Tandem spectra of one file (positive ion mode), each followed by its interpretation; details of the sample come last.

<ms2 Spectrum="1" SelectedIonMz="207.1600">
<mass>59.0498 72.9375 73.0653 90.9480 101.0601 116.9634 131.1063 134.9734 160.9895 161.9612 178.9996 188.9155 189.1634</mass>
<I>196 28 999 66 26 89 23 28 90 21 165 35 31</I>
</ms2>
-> Likely formula C10H22O4 ([M+H]+, ion C10H23O4+). Class: Organooxygen compounds. A better scan would help confirm this. Eluted at 3.6 min.
Structure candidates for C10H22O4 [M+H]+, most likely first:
- COCC(C)OCC(C)OCC(C)O 0.30
- 2-[2-(2-methoxypropoxy)propoxy]propan-1-ol, COC(C)COC(C)COC(C)CO 0.06
- 1-[2-(2-methoxypropoxy)propoxy]propan-2-ol, COC(C)COC(C)COCC(C)O 0.03
- something else 0.61

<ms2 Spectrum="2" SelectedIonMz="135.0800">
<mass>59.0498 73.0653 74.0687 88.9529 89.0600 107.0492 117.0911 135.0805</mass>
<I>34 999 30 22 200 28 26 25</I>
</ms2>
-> Ion formula C9H11O+; adduct and structure open. Eluted at 3.7 min.

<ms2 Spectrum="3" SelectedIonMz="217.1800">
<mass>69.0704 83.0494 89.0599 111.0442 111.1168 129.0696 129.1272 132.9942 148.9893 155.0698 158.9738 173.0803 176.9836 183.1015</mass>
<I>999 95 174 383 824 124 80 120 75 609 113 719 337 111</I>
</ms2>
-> Assigned ions: 111.1168 C8H15+, 69.0704 C5H9+. Likely formula C12H24O3 ([M+H]+, ion C12H25O3+). Eluted at 3.6 min.

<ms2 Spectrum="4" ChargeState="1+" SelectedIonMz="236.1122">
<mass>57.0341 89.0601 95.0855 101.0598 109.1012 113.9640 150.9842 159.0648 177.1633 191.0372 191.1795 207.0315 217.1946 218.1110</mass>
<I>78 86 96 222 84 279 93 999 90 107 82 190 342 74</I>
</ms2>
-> Fragments: 159.0648 C7H11O4+, 101.0598 C5H9O2+, 95.0855 C7H11+, 89.0601 C4H9O2+. Tentatively triacetin, CC(=O)OCC(COC(C)=O)OC(C)=O (C9H14O6, [M+NH4]+). Eluted at 3.6 min.
Structure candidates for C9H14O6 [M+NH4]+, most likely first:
- triacetin, CC(=O)OCC(COC(C)=O)OC(C)=O 0.52
- 1,1-diacetyloxypropan-2-yl acetate, CC(=O)OC(C)C(OC(C)=O)OC(C)=O 0.15
- something else 0.33

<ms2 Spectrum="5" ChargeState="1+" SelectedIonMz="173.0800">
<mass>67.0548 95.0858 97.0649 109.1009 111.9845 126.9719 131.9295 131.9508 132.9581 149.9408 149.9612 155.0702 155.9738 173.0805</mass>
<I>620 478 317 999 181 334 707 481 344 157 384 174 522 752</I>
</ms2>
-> Tentative composition C8H13O4+. Eluted at 3.7 min.

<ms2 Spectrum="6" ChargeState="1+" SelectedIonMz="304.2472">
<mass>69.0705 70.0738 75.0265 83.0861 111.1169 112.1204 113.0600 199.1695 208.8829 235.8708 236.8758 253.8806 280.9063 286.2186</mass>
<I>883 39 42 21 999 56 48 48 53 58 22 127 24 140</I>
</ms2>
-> Fragment formulas: 111.1169 C8H15+, 69.0705 C5H9+. [M+NH4]+ of C16H30O4, probably 2,2,4-Trimethyl-1,3-pentadienol diisobutyrate, CC(C)C(=O)OCC(C)(C)C(OC(=O)C(C)C)C(C)C. Class: Carboxylic acids and derivatives. Eluted at 3.6 min.
Structure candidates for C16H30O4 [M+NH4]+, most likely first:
- 2,2,4-Trimethyl-1,3-pentadienol diisobutyrate, CC(C)C(=O)OCC(C)(C)C(OC(=O)C(C)C)C(C)C 0.87
- something else 0.13

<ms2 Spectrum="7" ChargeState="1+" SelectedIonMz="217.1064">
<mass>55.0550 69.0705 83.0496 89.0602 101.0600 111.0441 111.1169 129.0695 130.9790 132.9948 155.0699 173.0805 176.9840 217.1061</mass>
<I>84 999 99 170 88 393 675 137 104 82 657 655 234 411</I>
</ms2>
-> Main product ions: 173.0805 C8H13O4+, 155.0699 C8H11O3+, 111.1169 C8H15+, 111.0441 C6H7O2+, 89.0602 C4H9O2+, 69.0705 C5H9+. Likely formula C10H16O5 ([M+H]+, ion C10H17O5+). Eluted at 3.5 min.
Structure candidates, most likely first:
- Lactone G (AA-DEG), O=C1CCCCC(=O)OCCOCCO1 as [M+H]+ 0.30
- bis(2-hydroxyethyl) hexanedioate, O=C(CCCCC(=O)OCCO)OCCO as [M+H-H2O]+ 0.10
- 6-[2-(2-hydroxyethoxy)ethoxy]-6-oxohexanoic acid, O=C(O)CCCCC(=O)OCCOCCO as [M+H-H2O]+ 0.03
- something else 0.57

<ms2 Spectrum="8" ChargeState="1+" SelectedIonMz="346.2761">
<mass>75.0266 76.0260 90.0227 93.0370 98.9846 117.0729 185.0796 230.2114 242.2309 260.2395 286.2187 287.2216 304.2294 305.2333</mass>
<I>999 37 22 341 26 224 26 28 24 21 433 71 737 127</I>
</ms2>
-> Ranked ion formulas (unconfirmed): C19H40NO2S+ 0.20. Losses from the precursor: C3H6 to 304.2294. Eluted at 3.5 min.

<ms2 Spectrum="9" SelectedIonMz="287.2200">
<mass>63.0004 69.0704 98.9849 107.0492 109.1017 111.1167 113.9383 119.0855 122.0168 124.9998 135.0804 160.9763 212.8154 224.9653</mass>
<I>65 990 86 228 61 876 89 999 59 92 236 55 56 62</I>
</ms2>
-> [M+H]+ of C16H30O4, probably 2,2,4-Trimethyl-1,3-pentadienol diisobutyrate, CC(C)C(=O)OCC(C)(C)C(OC(=O)C(C)C)C(C)C. Eluted at 3.6 min.
Structure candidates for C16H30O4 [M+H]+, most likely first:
- 2,2,4-Trimethyl-1,3-pentadienol diisobutyrate, CC(C)C(=O)OCC(C)(C)C(OC(=O)C(C)C)C(C)C 0.79
- something else 0.21

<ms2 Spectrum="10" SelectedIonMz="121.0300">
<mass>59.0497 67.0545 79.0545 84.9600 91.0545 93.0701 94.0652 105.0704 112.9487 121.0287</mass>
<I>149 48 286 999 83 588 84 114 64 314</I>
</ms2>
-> Tentative composition C7H5O2+. Much of the strong signal is not assigned to this ion. Eluted at 3.8 min.

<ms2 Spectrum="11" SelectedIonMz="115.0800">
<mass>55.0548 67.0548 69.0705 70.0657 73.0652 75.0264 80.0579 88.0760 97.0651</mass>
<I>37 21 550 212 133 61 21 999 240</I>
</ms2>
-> Unknown. Eluted at 3.6 min.

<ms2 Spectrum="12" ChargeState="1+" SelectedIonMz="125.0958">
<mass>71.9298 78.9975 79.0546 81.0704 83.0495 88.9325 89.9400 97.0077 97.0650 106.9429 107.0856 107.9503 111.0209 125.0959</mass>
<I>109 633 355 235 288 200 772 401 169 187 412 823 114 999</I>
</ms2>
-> Ion formula C8H13O+; adduct and structure open. A better scan would help confirm this. Much of the strong signal is not assigned to this ion. Eluted at 3.8 min.

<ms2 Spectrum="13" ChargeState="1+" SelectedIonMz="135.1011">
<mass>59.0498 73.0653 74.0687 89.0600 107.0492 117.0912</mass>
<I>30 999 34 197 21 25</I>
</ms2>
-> Assigned ions: 89.0600 C4H9O2+, 73.0653 C4H9O+. [M+H]+ of C6H14O3, probably 2-(2-Ethoxyethoxy)ethanol, CCOCCOCCO. Class: Organooxygen compounds. Eluted at 3.7 min.
Structure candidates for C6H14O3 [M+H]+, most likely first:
- 2-(2-Ethoxyethoxy)ethanol, CCOCCOCCO 0.80
- something else 0.20

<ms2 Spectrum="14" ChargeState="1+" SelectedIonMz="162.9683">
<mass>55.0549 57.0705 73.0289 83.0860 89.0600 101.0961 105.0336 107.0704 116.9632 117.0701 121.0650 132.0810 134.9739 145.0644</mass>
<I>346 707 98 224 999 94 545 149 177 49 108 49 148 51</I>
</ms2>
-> Losses from the precursor: CO to 134.9739, CH2O2 to 116.9632. Eluted at 3.8 min.

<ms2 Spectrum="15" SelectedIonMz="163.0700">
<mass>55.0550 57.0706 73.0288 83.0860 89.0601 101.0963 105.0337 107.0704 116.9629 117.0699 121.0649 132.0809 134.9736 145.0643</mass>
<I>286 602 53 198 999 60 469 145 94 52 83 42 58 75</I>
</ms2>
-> Small ions: 107.0704 C4H11O3+, 89.0601 C4H9O2+, 73.0288 C3H5O2+. Possible markers: 89.0601 (polyethylene glycol unit). Eluted at 3.5 min.

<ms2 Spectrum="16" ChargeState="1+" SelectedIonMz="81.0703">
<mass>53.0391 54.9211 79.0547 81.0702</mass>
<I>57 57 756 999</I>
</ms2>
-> Ion formula C6H9+; adduct and structure open. A better scan would help confirm this. Eluted at 3.6 min.

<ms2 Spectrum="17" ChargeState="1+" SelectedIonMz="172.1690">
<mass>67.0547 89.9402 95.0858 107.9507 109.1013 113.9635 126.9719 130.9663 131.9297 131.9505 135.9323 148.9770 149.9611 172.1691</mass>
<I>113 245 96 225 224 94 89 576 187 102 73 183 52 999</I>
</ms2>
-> Tentative composition C10H22NO+. A better scan would help confirm this. Much of the strong signal is not assigned to this ion. Eluted at 3.5 min.

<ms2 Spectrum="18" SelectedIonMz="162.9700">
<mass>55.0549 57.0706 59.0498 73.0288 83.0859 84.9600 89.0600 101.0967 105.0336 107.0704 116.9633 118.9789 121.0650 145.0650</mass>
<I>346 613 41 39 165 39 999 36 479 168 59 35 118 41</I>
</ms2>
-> No confident match or formula. Eluted at 3.6 min.

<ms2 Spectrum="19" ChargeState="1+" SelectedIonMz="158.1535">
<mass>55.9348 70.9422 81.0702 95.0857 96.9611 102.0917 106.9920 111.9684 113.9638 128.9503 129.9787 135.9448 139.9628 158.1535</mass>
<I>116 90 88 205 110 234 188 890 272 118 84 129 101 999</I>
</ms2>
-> Fragments: 102.0917 C5H12NO+, 95.0857 C7H11+, 81.0702 C6H9+. Tentative composition C9H20NO+. Much of the strong signal is not assigned to this ion. Eluted at 3.6 min.

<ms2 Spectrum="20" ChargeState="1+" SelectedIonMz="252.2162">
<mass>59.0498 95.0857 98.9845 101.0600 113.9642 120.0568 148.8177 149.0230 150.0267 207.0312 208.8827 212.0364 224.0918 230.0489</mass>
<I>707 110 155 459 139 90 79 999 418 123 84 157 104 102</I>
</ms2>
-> No confident match or formula. Eluted at 3.8 min.

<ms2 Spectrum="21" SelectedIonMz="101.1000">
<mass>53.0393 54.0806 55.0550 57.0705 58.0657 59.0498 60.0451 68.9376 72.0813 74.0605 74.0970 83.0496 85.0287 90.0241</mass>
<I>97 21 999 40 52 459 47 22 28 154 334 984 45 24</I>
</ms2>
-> Unassigned. Eluted at 3.6 min.

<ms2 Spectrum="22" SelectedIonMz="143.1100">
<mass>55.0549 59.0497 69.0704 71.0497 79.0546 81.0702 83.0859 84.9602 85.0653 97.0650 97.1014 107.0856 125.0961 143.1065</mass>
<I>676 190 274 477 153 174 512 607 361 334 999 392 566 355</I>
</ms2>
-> Not annotated. Eluted at 3.8 min.

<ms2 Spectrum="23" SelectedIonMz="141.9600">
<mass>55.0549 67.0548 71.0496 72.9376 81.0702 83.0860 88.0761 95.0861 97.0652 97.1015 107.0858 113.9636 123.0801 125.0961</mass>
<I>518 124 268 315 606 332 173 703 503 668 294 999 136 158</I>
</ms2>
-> Unassigned. Eluted at 3.6 min.

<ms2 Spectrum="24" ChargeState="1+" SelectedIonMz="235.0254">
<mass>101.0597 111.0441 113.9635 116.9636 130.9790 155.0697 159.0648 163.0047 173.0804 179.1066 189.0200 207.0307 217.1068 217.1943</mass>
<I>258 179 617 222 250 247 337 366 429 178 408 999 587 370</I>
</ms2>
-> Likely iron adduct ion: FeC7H15O5+. Eluted at 3.7 min.

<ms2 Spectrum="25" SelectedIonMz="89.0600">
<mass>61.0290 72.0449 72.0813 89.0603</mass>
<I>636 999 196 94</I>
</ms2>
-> Ion formula C4H9O2+; adduct and structure open. A better scan would help confirm this. Much of the strong signal is not assigned to this ion. Eluted at 3.7 min.

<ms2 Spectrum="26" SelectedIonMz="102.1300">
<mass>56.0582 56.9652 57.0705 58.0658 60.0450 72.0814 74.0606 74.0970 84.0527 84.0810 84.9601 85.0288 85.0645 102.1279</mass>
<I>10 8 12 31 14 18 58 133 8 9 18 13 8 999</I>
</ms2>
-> Likely formula C6H15N ([M+H]+, ion C6H16N+). Class: Organonitrogen compounds. Eluted at 3.7 min.
Structure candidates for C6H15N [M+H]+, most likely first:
- Triethylamine, CCN(CC)CC 0.14
- hexylamine, CCCCCCN 0.09
- methanidyl(pentan-2-yl)azanium, [CH2-][NH2+]C(C)CCC 0.06
- something else 0.71

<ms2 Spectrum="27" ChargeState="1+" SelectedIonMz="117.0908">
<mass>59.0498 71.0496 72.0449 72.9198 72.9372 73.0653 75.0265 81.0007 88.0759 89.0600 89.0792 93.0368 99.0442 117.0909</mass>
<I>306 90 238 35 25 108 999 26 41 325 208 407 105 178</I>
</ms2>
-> Assigned ions: 89.0600 C4H9O2+, 73.0653 C4H9O+, 59.0498 C3H7O+. Likely formula C6H12O2 ([M+H]+, ion C6H13O2+). Much of the strong signal is not assigned to this ion. Eluted at 3.8 min.

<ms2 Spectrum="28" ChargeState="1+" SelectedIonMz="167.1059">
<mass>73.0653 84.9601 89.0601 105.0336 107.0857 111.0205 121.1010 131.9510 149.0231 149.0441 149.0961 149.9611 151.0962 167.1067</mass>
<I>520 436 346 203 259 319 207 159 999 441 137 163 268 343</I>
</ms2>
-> Tentative composition C10H15O2+. Much of the strong signal is not assigned to this ion. Eluted at 3.7 min.

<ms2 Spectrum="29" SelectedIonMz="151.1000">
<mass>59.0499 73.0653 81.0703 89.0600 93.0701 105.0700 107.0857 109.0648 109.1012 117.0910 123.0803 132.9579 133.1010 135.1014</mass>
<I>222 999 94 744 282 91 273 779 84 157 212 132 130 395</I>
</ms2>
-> Small ions: 107.0857 C8H11+, 93.0701 C7H9+, 81.0703 C6H9+. Eluted at 3.6 min.

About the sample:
Listed for the study as a whole: Bacteria, Fungi
Instrument: Q Exactive Plus
Material: building material coupon swab
Setting: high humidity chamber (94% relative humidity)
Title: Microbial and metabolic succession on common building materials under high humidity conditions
Tags: metabolomics, built environment
